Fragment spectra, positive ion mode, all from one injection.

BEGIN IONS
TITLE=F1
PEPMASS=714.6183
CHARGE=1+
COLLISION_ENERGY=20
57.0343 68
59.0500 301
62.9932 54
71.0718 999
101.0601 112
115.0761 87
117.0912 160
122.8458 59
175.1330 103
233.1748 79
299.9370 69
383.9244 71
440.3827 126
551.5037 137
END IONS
Best ion formula, uncertain: C47H81NNaO2+. This ion alone may not settle the call. Eluted at 1202 s.
Fragment ions: 57.0343 = C3H5O+ | 59.0500 = C3H7O+ | 101.0601 = C5H9O2+ | 115.0761 = C6H11O2+ | 117.0912 = C6H13O2+ | 440.3827 = C28H51NNaO+

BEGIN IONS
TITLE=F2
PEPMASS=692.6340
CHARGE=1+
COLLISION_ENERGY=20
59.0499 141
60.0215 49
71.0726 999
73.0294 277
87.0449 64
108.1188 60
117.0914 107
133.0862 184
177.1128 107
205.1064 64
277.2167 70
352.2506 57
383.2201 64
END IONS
Best ion formula, uncertain: C47H82NO2+. A better scan would help confirm this. Eluted at 1228 s.
Fragment ions: 59.0499 = C3H7O+ | 73.0294 = C3H5O2+ | 87.0449 = C4H7O2+ | 117.0914 = C6H13O2+ | 277.2167 = C18H29O2+

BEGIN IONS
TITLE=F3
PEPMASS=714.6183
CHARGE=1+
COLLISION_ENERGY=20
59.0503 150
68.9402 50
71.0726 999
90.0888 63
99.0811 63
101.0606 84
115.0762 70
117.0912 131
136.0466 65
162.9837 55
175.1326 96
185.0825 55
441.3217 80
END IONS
Best ion formula, uncertain: C47H81NNaO2+. This ion alone may not settle the call. Eluted at 1237 s.
Fragment ions: 59.0503 = C3H7O+ | 99.0811 = C6H11O+ | 101.0606 = C5H9O2+ | 115.0762 = C6H11O2+ | 117.0912 = C6H13O2+

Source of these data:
Organism or sample type: Homo sapiens
Instrument: Thermo Q Exactive Plus Orbitrap
Study design: In-depth lipidomics of human subcutaneous and visceral white adipose tissue from lean and obese individuals, building a reference lipidome. Tissue pools by depot and phenotype were analysed with several chromatography and acquisition methods.
Run details: material: adipose tissue; clinical group: obese; depot location: Subcutaneous
Dataset: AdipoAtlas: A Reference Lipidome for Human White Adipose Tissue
